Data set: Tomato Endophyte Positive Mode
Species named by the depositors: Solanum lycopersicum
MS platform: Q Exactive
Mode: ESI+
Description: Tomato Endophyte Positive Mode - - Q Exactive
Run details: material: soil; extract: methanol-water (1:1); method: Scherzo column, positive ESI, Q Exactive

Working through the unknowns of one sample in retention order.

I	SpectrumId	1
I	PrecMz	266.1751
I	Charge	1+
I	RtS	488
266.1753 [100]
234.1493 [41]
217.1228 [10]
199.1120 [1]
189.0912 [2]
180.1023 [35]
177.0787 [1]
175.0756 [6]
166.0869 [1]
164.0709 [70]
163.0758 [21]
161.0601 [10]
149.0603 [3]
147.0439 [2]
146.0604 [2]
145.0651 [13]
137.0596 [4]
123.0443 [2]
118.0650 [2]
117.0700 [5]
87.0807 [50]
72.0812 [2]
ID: Likely formula C15H23NO3 ([M+H]+, ion C15H24NO3+). (p = 0.86).
Assigned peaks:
- 266.1753: C15H24NO3+ precursor
- 234.1493: C14H20NO2+ (CH4O lost)
- 217.1228: C14H17O2+ (CH7NO lost)
- 180.1023: C10H14NO2+ (C5H10O lost)
- 164.0709: C9H10NO2+
- 163.0758: C10H11O2+
- 145.0651: C10H9O+
- 137.0596: C8H9O2+
- 117.0700: C9H9+
- 87.0807: C5H11O+

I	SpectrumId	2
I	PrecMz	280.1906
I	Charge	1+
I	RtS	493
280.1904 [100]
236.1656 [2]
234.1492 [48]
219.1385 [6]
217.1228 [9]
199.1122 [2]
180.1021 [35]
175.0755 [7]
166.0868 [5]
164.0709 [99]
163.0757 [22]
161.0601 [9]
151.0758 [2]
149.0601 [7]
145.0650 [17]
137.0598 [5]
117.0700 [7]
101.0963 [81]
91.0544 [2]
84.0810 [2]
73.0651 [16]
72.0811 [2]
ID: Likely formula C16H25NO3 ([M+H]+, ion C16H26NO3+). (p = 0.74).
Assigned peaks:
- 280.1904: C16H26NO3+ precursor
- 234.1492: C14H20NO2+ (C2H6O lost)
- 219.1385: C14H19O2+ (C2H7NO lost)
- 217.1228: C14H17O2+ (C2H9NO lost)
- 180.1021: C10H14NO2+
- 166.0868: C9H12NO2+
- 164.0709: C9H10NO2+
- 163.0757: C10H11O2+
- 149.0601: C9H9O2+
- 145.0650: C10H9O+
- 137.0598: C8H9O2+
- 117.0700: C9H9+
- 101.0963: C6H13O+
- 73.0651: C4H9O+
Ranked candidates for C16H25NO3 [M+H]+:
- CCOC(CC1NCCc2cc(O)c(O)cc21)C(C)C (in silico) 0.11
- something else 0.89

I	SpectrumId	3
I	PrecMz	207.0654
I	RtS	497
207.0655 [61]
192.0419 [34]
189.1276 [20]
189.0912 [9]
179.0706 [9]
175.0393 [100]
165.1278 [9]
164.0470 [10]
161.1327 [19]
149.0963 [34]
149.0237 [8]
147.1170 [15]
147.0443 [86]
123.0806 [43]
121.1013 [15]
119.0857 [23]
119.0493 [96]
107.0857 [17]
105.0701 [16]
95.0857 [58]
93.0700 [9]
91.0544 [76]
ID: Likely Sinapic acid, COc1cc(C=CC(=O)O)cc(OC)c1O (C11H12O5, [M+H-H2O]+). A better scan would help confirm this. (p = 0.74).
Assigned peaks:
- 207.0655: C11H11O4+ precursor
- 192.0419: C10H8O4+•
- 179.0706: C10H11O3+ (CO lost)
- 175.0393: C10H7O3+ (CH4O lost)
- 149.0237: C8H5O3+ (C3H6O lost)
- 147.0443: C9H7O2+ coumaroyl acylium
- 123.0806: C8H11O+ (C3O3 lost)
- 119.0857: C9H11+ (C2O4 lost)
- 119.0493: C8H7O+ (C3H4O3 lost)
- 107.0857: C8H11+ (C3O4 lost)
- 105.0701: C8H9+
- 93.0700: C7H9+
- 91.0544: C7H7+ benzyl/tropylium
Ranked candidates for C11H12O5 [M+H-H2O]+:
- Sinapic acid, COc1cc(C=CC(=O)O)cc(OC)c1O 0.74
- something else 0.26

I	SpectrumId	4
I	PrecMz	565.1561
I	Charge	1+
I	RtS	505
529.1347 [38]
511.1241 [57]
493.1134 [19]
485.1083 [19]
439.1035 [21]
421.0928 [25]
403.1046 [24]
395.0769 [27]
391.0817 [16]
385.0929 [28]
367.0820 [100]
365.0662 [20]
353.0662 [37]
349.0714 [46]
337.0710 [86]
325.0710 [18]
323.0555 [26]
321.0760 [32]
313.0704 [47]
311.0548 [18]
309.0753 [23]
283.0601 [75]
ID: [M+H]+ of C26H28O14; probably O=c1cc(-c2ccc(O)cc2)oc2c(C3OC(CO)C(O)C(O)C3O)c(O)c(C3OC(CO)C(O)C3O)c(O)c12 or a near isomer. Likely class: Flavonoids. (p = 0.75).
Assigned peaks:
- 529.1347: C26H25O12+ (2 H2O lost)
- 511.1241: C26H23O11+ (3 H2O lost)
- 493.1134: C26H21O10+ (H8O4 lost)
- 485.1083: C24H21O11+ (C2H8O3 lost)
- 439.1035: C23H19O9+
- 421.0928: C23H17O8+
- 403.1046: C20H19O9+
- 385.0929: C20H17O8+
- 367.0820: C20H15O7+
- 353.0662: C19H13O7+
- 337.0710: C19H13O6+
- 325.0710: C18H13O6+
- 323.0555: C18H11O6+
- 321.0760: C19H13O5+
- 313.0704: C17H13O6+
- 311.0548: C17H11O6+
- 309.0753: C18H13O5+
- 283.0601: C16H11O5+

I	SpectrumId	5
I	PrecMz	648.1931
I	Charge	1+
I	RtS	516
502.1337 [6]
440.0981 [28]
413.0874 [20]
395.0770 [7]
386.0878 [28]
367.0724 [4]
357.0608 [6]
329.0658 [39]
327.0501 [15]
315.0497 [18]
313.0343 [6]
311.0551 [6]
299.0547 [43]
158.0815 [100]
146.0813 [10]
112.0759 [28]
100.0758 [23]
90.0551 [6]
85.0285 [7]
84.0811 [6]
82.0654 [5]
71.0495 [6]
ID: Ranked ion formulas (unconfirmed): C30H34NO15+ 0.78. Under C30H34NO15+: assigned ions: 502.1337 C24H24NO11+, 440.0981 C22H18NO9+, 413.0874 C21H17O9+, 395.0770 C21H15O8+, 386.0878 C19H16NO8+, 357.0608 C18H13O8+, 329.0658 C17H13O7+, 327.0501 C17H11O7+, 315.0497 C16H11O7+, 313.0343 C16H9O7+, 311.0551 C17H11O6+, 299.0547 C16H11O6+, 158.0815 C7H12NO3+, 85.0285 C4H5O2+, 71.0495 C4H7O+.

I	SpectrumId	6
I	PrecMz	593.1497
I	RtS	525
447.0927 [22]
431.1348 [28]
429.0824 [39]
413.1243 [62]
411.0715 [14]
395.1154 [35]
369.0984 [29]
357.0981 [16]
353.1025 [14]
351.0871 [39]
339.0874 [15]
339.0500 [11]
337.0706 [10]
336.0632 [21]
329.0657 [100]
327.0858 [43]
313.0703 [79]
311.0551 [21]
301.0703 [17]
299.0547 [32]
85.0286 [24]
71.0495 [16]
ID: Likely formula C27H28O15 ([M+H]+, ion C27H29O15+). Likely class: Flavonoids. A better scan would help confirm this. (p = 0.90).
Assigned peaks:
- 447.0927: C21H19O11+
- 431.1348: C22H23O9+
- 429.0824: C21H17O10+
- 413.1243: C22H21O8+
- 411.0715: C21H15O9+
- 369.0984: C20H17O7+
- 357.0981: C19H17O7+
- 353.1025: C20H17O6+
- 351.0871: C20H15O6+
- 339.0874: C19H15O6+
- 339.0500: C18H11O7+
- 337.0706: C19H13O6+
- 336.0632: C19H12O6+•
- 329.0657: C17H13O7+
- 327.0858: C18H15O6+
- 313.0703: C17H13O6+
- 311.0551: C17H11O6+
- 301.0703: C16H13O6+
- 299.0547: C16H11O6+
- 85.0286: C4H5O2+
- 71.0495: C4H7O+

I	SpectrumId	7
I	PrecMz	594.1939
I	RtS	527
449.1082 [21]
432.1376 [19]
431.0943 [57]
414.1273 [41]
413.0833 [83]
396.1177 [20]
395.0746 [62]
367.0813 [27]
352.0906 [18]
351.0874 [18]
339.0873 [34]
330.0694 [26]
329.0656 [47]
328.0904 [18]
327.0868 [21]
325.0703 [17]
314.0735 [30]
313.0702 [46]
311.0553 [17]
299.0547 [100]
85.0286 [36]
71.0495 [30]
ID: Small ions: 85.0286 C4H5O2+, 71.0495 C4H7O+.

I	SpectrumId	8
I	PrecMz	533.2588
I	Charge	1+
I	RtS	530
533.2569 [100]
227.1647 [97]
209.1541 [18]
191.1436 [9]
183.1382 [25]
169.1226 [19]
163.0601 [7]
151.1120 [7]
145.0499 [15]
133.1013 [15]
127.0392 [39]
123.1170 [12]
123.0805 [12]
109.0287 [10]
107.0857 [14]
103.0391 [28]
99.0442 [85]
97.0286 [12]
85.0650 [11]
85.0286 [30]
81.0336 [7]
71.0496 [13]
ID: Neutral losses: C12H20O10 to 209.1541. Ranked ion formulas (unconfirmed): C25H41O12+ 0.75. The first would be C25H40O12 as [M+H]+. Under C25H41O12+: fragments: 227.1647 C13H23O3+, 209.1541 C13H21O2+, 191.1436 C13H19O+, 183.1382 C11H19O2+, 169.1226 C10H17O2+, 163.0601 C6H11O5+, 151.1120 C10H15O+, 145.0499 C6H9O4+, 133.1013 C10H13+, 127.0392 C6H7O3+, 123.1170 C9H15+, 123.0805 C8H11O+, 109.0287 C6H5O2+, 107.0857 C8H11+, 103.0391 C4H7O3+, 99.0442 C5H7O2+, 97.0286 C5H5O2+, 85.0650 C5H9O+, 85.0286 C4H5O2+, 81.0336 C5H5O+, 71.0496 C4H7O+.

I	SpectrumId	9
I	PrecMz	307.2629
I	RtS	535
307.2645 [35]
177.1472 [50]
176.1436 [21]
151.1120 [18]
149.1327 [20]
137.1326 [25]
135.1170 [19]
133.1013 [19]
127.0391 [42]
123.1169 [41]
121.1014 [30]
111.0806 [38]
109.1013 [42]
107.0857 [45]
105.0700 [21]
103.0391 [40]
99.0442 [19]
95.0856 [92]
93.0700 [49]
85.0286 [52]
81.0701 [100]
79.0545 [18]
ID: Likely formula C20H34O2 ([M+H]+, ion C20H35O2+). (p = 0.72).
Assigned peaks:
- 307.2645: C20H35O2+ precursor
- 151.1120: C10H15O+
- 149.1327: C11H17+
- 137.1326: C10H17+
- 135.1170: C10H15+
- 133.1013: C10H13+
- 123.1169: C9H15+
- 121.1014: C9H13+
- 111.0806: C7H11O+
- 109.1013: C8H13+
- 107.0857: C8H11+
- 105.0700: C8H9+
- 99.0442: C5H7O2+
- 95.0856: C7H11+
- 93.0700: C7H9+
- 85.0286: C4H5O2+
- 81.0701: C6H9+
- 79.0545: C6H7+
Ranked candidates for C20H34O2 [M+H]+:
- 9-hydroxy-2,6,11,15-tetramethylhexadeca-2,6,14-trien-8-one, CC(C)=CCCC(C)=CC(=O)C(O)CC(C)CCC=C(C)C 0.04
- C=CC(C)(CCC=C(C)C)OC(O)C=C(C)CCC=C(C)C 0.03
- Plaunotol, CC(C)=CCCC(C)=CCCC(=CCCC(C)=CCO)CO 0.03
- something else 0.90

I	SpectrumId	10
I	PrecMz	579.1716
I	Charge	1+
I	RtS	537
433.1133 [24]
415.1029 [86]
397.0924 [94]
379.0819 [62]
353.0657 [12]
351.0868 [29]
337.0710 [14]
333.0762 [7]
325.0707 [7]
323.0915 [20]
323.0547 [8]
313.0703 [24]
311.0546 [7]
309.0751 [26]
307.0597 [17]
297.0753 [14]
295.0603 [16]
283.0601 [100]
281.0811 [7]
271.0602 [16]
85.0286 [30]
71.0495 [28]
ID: [M+H]+ of C27H30O14; a weak lead is isovitexin 2''-O-rhamnoside, CC1OC(OC2C(c3c(O)cc4oc(-c5ccc(O)cc5)cc(=O)c4c3O)OC(CO)C(O)C2O)C(O)C(O)C1O or something close to it. (p = 0.69).
Assigned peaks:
- 433.1133: C21H21O10+
- 415.1029: C21H19O9+
- 397.0924: C21H17O8+
- 353.0657: C19H13O7+
- 351.0868: C20H15O6+
- 337.0710: C19H13O6+
- 325.0707: C18H13O6+
- 323.0915: C19H15O5+
- 323.0547: C18H11O6+
- 313.0703: C17H13O6+
- 311.0546: C17H11O6+
- 309.0751: C18H13O5+
- 307.0597: C18H11O5+
- 297.0753: C17H13O5+
- 295.0603: C17H11O5+
- 283.0601: C16H11O5+
- 281.0811: C17H13O4+
- 271.0602: C15H11O5+
- 85.0286: C4H5O2+
- 71.0495: C4H7O+

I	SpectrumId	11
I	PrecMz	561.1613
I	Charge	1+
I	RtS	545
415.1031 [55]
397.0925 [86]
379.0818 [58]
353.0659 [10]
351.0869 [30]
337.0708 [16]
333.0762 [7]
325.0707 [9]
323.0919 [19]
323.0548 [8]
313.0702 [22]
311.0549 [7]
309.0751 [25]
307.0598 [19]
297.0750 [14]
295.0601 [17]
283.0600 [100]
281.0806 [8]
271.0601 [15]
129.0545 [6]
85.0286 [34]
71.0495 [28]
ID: [M+H]+ of C27H28O13; probably cassiaoccidentalin A, CC1OC(c2c(O)cc3oc(-c4ccc(O)cc4)cc(=O)c3c2O)C(OC2OC(C)C(O)C(O)C2O)C(=O)C1O or a near isomer. Likely class: Flavonoids. (p = 0.89).
Assigned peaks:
- 415.1031: C21H19O9+
- 397.0925: C21H17O8+
- 379.0818: C21H15O7+
- 353.0659: C19H13O7+
- 351.0869: C20H15O6+
- 337.0708: C19H13O6+
- 333.0762: C20H13O5+
- 325.0707: C18H13O6+
- 323.0919: C19H15O5+
- 323.0548: C18H11O6+
- 313.0702: C17H13O6+
- 311.0549: C17H11O6+
- 309.0751: C18H13O5+
- 307.0598: C18H11O5+
- 297.0750: C17H13O5+
- 295.0601: C17H11O5+
- 283.0600: C16H11O5+
- 281.0806: C17H13O4+
- 271.0601: C15H11O5+
- 129.0545: C6H9O3+
- 85.0286: C4H5O2+
- 71.0495: C4H7O+
Ranked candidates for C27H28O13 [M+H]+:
- cassiaoccidentalin A, CC1OC(c2c(O)cc3oc(-c4ccc(O)cc4)cc(=O)c3c2O)C(OC2OC(C)C(O)C(O)C2O)C(=O)C1O 0.16
- CC1OC(c2c(O)cc(O)c3c(=O)cc(-c4ccc(O)cc4)oc23)C(OC2OC(C)C(O)C(O)C2O)C(=O)C1O 0.04
- something else 0.80

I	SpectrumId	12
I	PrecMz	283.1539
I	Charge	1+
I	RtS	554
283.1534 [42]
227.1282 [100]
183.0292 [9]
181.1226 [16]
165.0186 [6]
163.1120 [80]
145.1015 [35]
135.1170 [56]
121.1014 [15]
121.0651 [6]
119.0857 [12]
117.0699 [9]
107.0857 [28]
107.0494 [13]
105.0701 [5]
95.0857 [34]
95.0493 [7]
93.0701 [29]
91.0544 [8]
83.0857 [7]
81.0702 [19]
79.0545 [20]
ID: Likely formula C15H22O5 ([M+H]+, ion C15H23O5+). (p = 0.80).
Assigned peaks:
- 283.1534: C15H23O5+ precursor
- 227.1282: C12H19O4+ (C3H4O lost)
- 183.0292: C8H7O5+
- 181.1226: C11H17O2+
- 163.1120: C11H15O+
- 145.1015: C11H13+
- 135.1170: C10H15+
- 121.1014: C9H13+
- 121.0651: C8H9O+
- 119.0857: C9H11+
- 117.0699: C9H9+
- 107.0857: C8H11+
- 107.0494: C7H7O+
- 105.0701: C8H9+
- 95.0857: C7H11+
- 95.0493: C6H7O+
- 93.0701: C7H9+
- 91.0544: C7H7+
- 83.0857: C6H11+
- 81.0702: C6H9+
- 79.0545: C6H7+

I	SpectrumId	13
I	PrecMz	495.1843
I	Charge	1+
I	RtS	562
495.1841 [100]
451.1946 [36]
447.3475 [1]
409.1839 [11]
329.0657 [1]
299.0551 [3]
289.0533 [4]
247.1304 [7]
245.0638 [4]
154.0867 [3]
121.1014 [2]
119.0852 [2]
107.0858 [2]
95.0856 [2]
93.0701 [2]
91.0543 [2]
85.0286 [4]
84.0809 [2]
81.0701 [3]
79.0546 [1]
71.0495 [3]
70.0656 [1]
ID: Likely formula C22H32O11 ([M+Na]+, ion C22H32NaO11+). (p = 0.78).
Assigned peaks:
- 495.1841: C22H32NaO11+ precursor
- 451.1946: C21H32NaO9+ (CO2 lost)
- 409.1839: C19H30NaO8+ (C3H2O3 lost)
- 289.0533: C9H14NaO9+
- 247.1304: C13H20NaO3+
- 245.0638: C8H14NaO7+
- 121.1014: C9H13+
- 119.0852: C9H11+
- 107.0858: C8H11+
- 95.0856: C7H11+
- 93.0701: C7H9+
- 91.0543: C7H7+
- 85.0286: C4H5O2+
- 81.0701: C6H9+
- 71.0495: C4H7O+

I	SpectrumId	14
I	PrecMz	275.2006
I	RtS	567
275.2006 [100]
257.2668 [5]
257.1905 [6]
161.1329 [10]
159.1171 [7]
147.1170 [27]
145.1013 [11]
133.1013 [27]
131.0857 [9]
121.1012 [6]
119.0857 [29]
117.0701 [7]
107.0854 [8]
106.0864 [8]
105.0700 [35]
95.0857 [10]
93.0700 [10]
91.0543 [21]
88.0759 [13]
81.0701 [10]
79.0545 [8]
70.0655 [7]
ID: Neutral losses: H2O to 257.1905. Small ions: 161.1329 C12H17+, 159.1171 C12H15+, 147.1170 C11H15+, 145.1013 C11H13+, 133.1013 C10H13+, 131.0857 C10H11+, 121.1012 C9H13+, 119.0857 C9H11+, 117.0701 C9H9+, 107.0854 C8H11+, 105.0700 C8H9+, 95.0857 C7H11+, 93.0700 C7H9+, 91.0543 C7H7+, 81.0701 C6H9+, 79.0545 C6H7+, 70.0655 C4H8N+. Often a marker: 91.0543 (benzyl or tropylium), 70.0655 (proline immonium); isomers are possible.

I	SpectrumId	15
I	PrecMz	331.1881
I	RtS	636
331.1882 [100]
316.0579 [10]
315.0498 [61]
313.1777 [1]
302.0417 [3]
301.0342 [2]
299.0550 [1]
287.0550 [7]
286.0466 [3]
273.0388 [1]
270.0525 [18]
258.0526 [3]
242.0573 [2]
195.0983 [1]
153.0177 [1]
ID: The ion is C18H28NaO4+. A better scan would help confirm this.

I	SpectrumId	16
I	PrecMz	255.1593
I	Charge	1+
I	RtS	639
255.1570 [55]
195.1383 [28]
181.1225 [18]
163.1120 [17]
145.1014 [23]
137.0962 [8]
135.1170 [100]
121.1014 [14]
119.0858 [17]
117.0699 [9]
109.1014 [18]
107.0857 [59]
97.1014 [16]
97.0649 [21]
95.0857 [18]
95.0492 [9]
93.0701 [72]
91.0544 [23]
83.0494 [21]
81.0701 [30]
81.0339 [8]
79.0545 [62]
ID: Neutral losses: C2H4O2 to 195.1383, C6H10O4 to 109.1014. Ranked ion formulas (unconfirmed): C14H23O4+ 0.86. Under C14H23O4+: fragments: 195.1383 C12H19O2+, 181.1225 C11H17O2+, 163.1120 C11H15O+, 145.1014 C11H13+, 137.0962 C9H13O+, 135.1170 C10H15+, 121.1014 C9H13+, 119.0858 C9H11+, 117.0699 C9H9+, 109.1014 C8H13+, 107.0857 C8H11+, 97.1014 C7H13+, 97.0649 C6H9O+, 95.0857 C7H11+, 95.0492 C6H7O+, 93.0701 C7H9+, 91.0544 C7H7+, 83.0494 C5H7O+, 81.0701 C6H9+, 81.0339 C5H5O+, 79.0545 C6H7+. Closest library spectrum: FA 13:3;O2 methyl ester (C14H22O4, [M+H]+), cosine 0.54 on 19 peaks; too weak to name it.

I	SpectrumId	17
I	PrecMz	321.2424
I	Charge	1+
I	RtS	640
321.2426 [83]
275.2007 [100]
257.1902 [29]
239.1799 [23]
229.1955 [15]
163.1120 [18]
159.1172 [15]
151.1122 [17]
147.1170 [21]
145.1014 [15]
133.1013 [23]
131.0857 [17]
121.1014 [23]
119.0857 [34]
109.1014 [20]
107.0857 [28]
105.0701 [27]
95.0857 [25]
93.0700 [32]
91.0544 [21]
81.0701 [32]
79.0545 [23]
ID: A weak lead: FA 18:4;O ethyl ester, C20H32O3, [M+H]+. (p = 0.68).
Assigned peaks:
- 321.2426: C20H33O3+ precursor
- 275.2007: C18H27O2+ (C2H6O lost)
- 257.1902: C18H25O+ (C2H8O2 lost)
- 239.1799: C18H23+ (C2H10O3 lost)
- 229.1955: C17H25+ (C3H8O3 lost)
- 163.1120: C11H15O+
- 159.1172: C12H15+
- 151.1122: C10H15O+
- 147.1170: C11H15+
- 145.1014: C11H13+
- 133.1013: C10H13+
- 131.0857: C10H11+
- 121.1014: C9H13+
- 119.0857: C9H11+
- 109.1014: C8H13+
- 107.0857: C8H11+
- 105.0701: C8H9+
- 95.0857: C7H11+
- 93.0700: C7H9+
- 91.0544: C7H7+
- 81.0701: C6H9+
- 79.0545: C6H7+

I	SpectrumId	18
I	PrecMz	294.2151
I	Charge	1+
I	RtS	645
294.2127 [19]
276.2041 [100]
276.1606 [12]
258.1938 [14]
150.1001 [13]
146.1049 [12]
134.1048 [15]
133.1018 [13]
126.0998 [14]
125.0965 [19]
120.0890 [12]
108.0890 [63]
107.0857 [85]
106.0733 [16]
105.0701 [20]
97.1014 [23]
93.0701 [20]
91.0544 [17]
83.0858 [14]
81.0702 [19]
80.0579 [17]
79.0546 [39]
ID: The ion is C18H29O3+. What was isolated is the M+1 isotope of that ion.

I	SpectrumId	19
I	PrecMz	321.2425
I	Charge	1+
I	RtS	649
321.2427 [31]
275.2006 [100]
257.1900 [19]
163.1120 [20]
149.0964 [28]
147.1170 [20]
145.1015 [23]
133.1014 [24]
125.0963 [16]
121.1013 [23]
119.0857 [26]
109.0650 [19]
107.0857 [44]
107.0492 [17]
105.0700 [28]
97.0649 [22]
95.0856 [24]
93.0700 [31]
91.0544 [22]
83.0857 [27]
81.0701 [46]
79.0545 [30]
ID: A weak lead: FA 18:4;O ethyl ester, C20H32O3, [M+H]+. (p = 0.69).
Assigned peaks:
- 321.2427: C20H33O3+ precursor
- 275.2006: C18H27O2+ (C2H6O lost)
- 257.1900: C18H25O+ (C2H8O2 lost)
- 163.1120: C11H15O+
- 149.0964: C10H13O+
- 147.1170: C11H15+
- 145.1015: C11H13+
- 133.1014: C10H13+
- 125.0963: C8H13O+
- 121.1013: C9H13+
- 119.0857: C9H11+
- 109.0650: C7H9O+
- 107.0857: C8H11+
- 107.0492: C7H7O+
- 105.0700: C8H9+
- 97.0649: C6H9O+
- 95.0856: C7H11+
- 93.0700: C7H9+
- 91.0544: C7H7+
- 83.0857: C6H11+
- 81.0701: C6H9+
- 79.0545: C6H7+

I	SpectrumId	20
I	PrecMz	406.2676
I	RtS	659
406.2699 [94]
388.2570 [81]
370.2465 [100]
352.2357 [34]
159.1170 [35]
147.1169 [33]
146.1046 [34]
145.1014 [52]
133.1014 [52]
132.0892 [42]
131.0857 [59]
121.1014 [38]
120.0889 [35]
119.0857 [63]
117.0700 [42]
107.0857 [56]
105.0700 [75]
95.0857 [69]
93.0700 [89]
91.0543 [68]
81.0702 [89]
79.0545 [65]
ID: The ion is C24H37O5+. What was isolated is the M+1 isotope of that ion. (p = 0.97)

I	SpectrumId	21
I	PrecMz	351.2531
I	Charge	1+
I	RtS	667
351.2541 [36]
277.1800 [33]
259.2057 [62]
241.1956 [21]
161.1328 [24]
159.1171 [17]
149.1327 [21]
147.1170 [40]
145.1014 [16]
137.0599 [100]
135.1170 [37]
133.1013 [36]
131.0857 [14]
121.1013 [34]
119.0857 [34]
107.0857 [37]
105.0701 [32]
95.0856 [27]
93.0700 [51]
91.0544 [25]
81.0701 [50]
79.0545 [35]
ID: A weak lead: MG 18:4, C21H34O4, [M+H]+. (p = 0.53).
Assigned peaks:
- 351.2541: C21H35O4+ precursor
- 277.1800: C17H25O3+ (C4H10O lost)
- 259.2057: C18H27O+ (C3H8O3 lost)
- 241.1956: C18H25+
- 161.1328: C12H17+
- 159.1171: C12H15+
- 149.1327: C11H17+
- 147.1170: C11H15+
- 145.1014: C11H13+
- 137.0599: C8H9O2+
- 135.1170: C10H15+
- 133.1013: C10H13+
- 131.0857: C10H11+
- 121.1013: C9H13+
- 119.0857: C9H11+
- 107.0857: C8H11+
- 105.0701: C8H9+
- 95.0856: C7H11+
- 93.0700: C7H9+
- 91.0544: C7H7+
- 81.0701: C6H9+
- 79.0545: C6H7+

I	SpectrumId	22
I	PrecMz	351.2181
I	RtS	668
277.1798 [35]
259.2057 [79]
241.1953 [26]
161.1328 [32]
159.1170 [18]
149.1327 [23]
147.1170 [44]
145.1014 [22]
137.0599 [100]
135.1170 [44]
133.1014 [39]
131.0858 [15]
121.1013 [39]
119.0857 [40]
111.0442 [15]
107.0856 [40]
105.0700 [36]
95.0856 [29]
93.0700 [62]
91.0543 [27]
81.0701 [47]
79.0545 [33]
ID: The ion is C20H31O5+. A better scan would help confirm this. (p = 0.90).
Assigned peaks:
- 277.1798: C17H25O3+ (C3H6O2 lost)
- 259.2057: C18H27O+ (C2H4O4 lost)
- 241.1953: C18H25+
- 161.1328: C12H17+
- 159.1170: C12H15+
- 149.1327: C11H17+
- 147.1170: C11H15+
- 145.1014: C11H13+
- 137.0599: C8H9O2+
- 135.1170: C10H15+
- 133.1014: C10H13+
- 131.0858: C10H11+
- 121.1013: C9H13+
- 119.0857: C9H11+
- 111.0442: C6H7O2+
- 107.0856: C8H11+
- 105.0700: C8H9+
- 95.0856: C7H11+
- 93.0700: C7H9+
- 91.0543: C7H7+
- 81.0701: C6H9+
- 79.0545: C6H7+
